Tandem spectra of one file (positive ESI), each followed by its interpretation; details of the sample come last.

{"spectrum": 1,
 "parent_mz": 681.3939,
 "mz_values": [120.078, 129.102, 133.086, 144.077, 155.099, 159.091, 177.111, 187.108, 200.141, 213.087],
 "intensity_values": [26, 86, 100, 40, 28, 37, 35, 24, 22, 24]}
Fragments with one fitting formula: 159.091 C10H11N2+, 133.086 C6H13O3+. Often a marker: 159.091 (tryptophan immonium), 133.086 (polyethylene glycol unit); isomers are possible. No confident formula. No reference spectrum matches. Retention time: 311 s.

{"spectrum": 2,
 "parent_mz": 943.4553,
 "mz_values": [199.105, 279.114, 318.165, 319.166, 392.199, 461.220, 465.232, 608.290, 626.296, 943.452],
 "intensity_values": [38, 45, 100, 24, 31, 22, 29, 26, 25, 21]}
Best ion formula, uncertain: C45H67N8O12S+. Retention time: 312 s.

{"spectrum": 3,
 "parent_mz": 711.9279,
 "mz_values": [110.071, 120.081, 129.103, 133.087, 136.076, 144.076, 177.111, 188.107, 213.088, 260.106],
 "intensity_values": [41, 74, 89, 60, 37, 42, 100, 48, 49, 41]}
Fragments with one fitting formula: 144.076 C5H10N3O2+, 136.076 C8H10NO+. Often a marker: 136.076 (tyrosine immonium); isomers are possible. No confident formula. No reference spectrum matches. Retention time: 313 s.

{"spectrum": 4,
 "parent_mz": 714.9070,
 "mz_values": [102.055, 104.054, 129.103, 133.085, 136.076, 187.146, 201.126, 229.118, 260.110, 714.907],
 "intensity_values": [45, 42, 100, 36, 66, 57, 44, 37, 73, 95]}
Fragments with one fitting formula: 136.076 C8H10NO+, 102.055 C4H8NO2+. Often a marker: 136.076 (tyrosine immonium); isomers are possible. No confident formula. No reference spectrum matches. Retention time: 314 s.

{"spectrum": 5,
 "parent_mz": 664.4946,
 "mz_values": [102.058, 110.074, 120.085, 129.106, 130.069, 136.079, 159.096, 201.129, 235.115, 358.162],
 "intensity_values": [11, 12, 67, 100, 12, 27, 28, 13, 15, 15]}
No confident formula. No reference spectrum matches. Retention time: 320 s.

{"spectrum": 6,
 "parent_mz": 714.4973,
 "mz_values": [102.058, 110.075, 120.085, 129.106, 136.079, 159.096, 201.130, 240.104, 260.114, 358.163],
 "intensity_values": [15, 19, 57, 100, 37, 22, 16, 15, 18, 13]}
No confident formula. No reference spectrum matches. Retention time: 320 s.

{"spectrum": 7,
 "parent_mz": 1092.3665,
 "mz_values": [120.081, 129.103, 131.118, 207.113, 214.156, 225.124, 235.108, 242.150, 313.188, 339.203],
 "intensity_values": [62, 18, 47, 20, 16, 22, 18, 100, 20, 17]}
Fragments with one fitting formula: 131.118 C6H15N2O+. No confident formula. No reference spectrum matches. Retention time: 323 s.

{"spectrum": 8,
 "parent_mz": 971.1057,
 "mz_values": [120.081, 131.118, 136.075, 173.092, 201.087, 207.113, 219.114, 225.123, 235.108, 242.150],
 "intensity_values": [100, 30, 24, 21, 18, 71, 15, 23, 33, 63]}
No confident formula. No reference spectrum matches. Retention time: 323 s.

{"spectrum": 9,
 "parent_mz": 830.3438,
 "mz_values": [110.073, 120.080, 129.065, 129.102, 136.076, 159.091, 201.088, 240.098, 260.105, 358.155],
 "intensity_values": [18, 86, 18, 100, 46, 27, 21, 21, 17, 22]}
Fragments with one fitting formula: 159.091 C10H11N2+, 136.076 C8H10NO+, 129.065 C5H9N2O2+. Often a marker: 159.091 (tryptophan immonium), 136.076 (tyrosine immonium); isomers are possible. No confident formula. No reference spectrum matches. Retention time: 323 s.

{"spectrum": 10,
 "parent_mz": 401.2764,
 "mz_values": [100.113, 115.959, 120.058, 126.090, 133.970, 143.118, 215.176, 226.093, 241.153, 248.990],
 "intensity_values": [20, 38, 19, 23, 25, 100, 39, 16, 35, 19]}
Fragments with one fitting formula: 143.118 C7H15N2O+, 100.113 C6H14N+. No confident formula. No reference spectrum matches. Retention time: 324 s.

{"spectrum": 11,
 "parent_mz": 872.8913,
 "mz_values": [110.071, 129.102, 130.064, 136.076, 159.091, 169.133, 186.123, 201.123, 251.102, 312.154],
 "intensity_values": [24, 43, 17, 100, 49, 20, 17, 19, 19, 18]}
Fragments with one fitting formula: 159.091 C10H11N2+, 136.076 C8H10NO+, 130.064 C9H8N+. Often a marker: 159.091 (tryptophan immonium), 136.076 (tyrosine immonium), 130.064 (indole methylene); isomers are possible. No confident formula. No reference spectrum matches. Retention time: 325 s.

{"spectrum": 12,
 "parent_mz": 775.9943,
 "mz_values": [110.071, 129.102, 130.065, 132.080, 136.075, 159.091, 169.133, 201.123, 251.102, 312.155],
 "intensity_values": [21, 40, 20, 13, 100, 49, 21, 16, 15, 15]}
Fragments with one fitting formula: 159.091 C10H11N2+, 136.075 C8H10NO+, 132.080 C9H10N+, 130.065 C9H8N+, 110.071 C5H8N3+. Often a marker: 159.091 (tryptophan immonium), 136.075 (tyrosine immonium), 130.065 (indole methylene); isomers are possible. No confident formula. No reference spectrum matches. Retention time: 325 s.

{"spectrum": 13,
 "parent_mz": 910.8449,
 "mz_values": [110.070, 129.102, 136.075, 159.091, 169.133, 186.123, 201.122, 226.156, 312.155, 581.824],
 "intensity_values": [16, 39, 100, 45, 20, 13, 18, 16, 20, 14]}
Fragments with one fitting formula: 169.133 C9H17N2O+, 159.091 C10H11N2+, 136.075 C8H10NO+, 110.070 C5H8N3+. Often a marker: 159.091 (tryptophan immonium), 136.075 (tyrosine immonium), 110.070 (histidine immonium); isomers are possible. No confident formula. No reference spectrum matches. Retention time: 325 s.

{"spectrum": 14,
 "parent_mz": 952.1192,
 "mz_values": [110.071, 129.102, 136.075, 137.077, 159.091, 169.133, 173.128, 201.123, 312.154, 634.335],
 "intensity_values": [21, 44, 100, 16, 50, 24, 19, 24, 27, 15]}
Fragments with one fitting formula: 159.091 C10H11N2+. Often a marker: 159.091 (tryptophan immonium); isomers are possible. No confident formula. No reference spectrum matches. Retention time: 326 s.

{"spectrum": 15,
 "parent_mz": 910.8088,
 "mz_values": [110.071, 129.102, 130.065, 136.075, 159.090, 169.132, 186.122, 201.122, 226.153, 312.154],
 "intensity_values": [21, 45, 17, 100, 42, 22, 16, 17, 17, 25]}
Fragments with one fitting formula: 159.090 C10H11N2+, 130.065 C9H8N+. Often a marker: 159.090 (tryptophan immonium), 130.065 (indole methylene); isomers are possible. No confident formula. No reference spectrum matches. Retention time: 326 s.

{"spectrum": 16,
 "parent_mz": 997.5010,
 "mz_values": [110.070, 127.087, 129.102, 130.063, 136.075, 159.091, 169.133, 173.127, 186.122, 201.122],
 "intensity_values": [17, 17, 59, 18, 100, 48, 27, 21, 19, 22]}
Fragments with one fitting formula: 159.091 C10H11N2+, 127.087 C6H11N2O+. Often a marker: 159.091 (tryptophan immonium); isomers are possible. No confident formula. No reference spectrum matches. Retention time: 327 s.

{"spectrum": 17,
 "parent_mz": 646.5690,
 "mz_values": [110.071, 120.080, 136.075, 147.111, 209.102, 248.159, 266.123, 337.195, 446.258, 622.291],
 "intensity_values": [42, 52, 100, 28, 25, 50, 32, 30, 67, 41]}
Fragments with one fitting formula: 147.111 C6H15N2O2+, 110.071 C5H8N3+. Often a marker: 110.071 (histidine immonium); isomers are possible. No confident formula. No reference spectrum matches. Retention time: 327 s.

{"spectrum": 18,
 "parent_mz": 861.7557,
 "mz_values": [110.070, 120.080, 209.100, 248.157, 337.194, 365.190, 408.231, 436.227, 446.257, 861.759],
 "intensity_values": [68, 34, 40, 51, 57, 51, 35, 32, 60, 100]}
Fragments with one fitting formula: 110.070 C5H8N3+. Often a marker: 110.070 (histidine immonium); isomers are possible. No confident formula. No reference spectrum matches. Retention time: 328 s.

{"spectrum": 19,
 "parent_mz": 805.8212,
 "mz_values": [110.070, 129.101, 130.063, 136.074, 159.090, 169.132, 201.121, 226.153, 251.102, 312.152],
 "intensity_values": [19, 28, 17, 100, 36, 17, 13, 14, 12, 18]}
Fragments with one fitting formula: 110.070 C5H8N3+. Often a marker: 110.070 (histidine immonium); isomers are possible. No confident formula. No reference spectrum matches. Retention time: 328 s.

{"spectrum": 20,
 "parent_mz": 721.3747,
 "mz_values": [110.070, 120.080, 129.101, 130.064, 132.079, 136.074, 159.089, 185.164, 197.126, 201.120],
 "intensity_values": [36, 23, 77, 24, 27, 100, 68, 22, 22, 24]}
Fragments with one fitting formula: 130.064 C9H8N+. Often a marker: 130.064 (indole methylene); isomers are possible. No confident formula. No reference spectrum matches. Retention time: 329 s.

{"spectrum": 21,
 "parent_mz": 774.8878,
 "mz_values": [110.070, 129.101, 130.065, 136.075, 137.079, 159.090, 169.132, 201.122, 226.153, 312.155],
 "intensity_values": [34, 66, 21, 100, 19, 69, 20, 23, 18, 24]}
Fragments with one fitting formula: 159.090 C10H11N2+, 130.065 C9H8N+, 110.070 C5H8N3+. Often a marker: 159.090 (tryptophan immonium), 130.065 (indole methylene), 110.070 (histidine immonium); isomers are possible. No confident formula. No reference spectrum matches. Retention time: 330 s.

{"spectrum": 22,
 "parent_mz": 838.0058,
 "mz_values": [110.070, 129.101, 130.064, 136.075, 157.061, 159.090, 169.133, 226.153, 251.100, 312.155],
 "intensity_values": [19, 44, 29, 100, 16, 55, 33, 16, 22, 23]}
Fragments with one fitting formula: 130.064 C9H8N+, 110.070 C5H8N3+. Often a marker: 130.064 (indole methylene), 110.070 (histidine immonium); isomers are possible. No confident formula. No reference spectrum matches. Retention time: 330 s.

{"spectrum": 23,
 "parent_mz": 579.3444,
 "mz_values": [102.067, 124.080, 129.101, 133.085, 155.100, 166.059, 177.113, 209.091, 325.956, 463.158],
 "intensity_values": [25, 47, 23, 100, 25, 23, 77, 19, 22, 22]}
No confident formula. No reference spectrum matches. Retention time: 331 s.

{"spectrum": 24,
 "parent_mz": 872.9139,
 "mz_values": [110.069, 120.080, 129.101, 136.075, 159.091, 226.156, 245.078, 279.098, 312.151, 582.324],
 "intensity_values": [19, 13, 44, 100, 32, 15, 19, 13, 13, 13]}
Fragments with one fitting formula: 159.091 C10H11N2+. Often a marker: 159.091 (tryptophan immonium); isomers are possible. No confident formula. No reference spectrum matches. Retention time: 331 s.

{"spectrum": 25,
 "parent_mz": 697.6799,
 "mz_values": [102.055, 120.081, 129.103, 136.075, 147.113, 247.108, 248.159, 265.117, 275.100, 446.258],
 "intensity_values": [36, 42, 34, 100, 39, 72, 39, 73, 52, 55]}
Fragments with one fitting formula: 102.055 C4H8NO2+. Formula candidates: C43H89N2O4+ (score 0.40, explains 57%). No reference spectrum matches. Retention time: 339 s.

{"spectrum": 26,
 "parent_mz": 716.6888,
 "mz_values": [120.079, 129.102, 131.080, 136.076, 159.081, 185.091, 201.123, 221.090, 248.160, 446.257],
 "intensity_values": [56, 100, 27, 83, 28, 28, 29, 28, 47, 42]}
Fragments with one fitting formula: 136.076 C8H10NO+. Often a marker: 136.076 (tyrosine immonium); isomers are possible. No confident formula. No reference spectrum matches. Retention time: 340 s.

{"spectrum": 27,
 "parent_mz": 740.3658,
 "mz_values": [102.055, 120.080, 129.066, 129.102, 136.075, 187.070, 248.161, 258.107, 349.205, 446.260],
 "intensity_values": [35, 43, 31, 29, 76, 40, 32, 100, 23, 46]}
Fragments with one fitting formula: 136.075 C8H10NO+, 102.055 C4H8NO2+. Often a marker: 136.075 (tyrosine immonium); isomers are possible. No confident formula. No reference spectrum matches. Retention time: 341 s.

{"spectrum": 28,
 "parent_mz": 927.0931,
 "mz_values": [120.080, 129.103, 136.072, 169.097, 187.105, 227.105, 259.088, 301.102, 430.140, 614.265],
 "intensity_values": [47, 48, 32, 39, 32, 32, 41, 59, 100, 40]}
No confident formula. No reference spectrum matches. Retention time: 341 s.

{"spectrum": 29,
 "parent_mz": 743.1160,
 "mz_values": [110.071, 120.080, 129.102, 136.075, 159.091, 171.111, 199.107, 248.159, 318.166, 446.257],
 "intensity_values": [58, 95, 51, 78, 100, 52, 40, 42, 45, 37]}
Fragments with one fitting formula: 159.091 C10H11N2+, 110.071 C5H8N3+. Often a marker: 159.091 (tryptophan immonium), 110.071 (histidine immonium); isomers are possible. No confident formula. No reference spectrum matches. Retention time: 343 s.

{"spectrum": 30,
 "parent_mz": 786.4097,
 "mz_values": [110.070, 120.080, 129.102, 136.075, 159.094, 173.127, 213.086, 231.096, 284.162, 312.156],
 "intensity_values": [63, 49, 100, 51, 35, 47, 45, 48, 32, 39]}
Fragments with one fitting formula: 110.070 C5H8N3+. Often a marker: 110.070 (histidine immonium); isomers are possible. No confident formula. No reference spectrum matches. Retention time: 343 s.

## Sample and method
Species: Homo sapiens
Mass spectrometer: maXis
Preparation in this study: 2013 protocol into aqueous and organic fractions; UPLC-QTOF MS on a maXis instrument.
Method: aqueous extract, maXis
Material: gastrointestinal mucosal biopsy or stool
Title: Human dataset
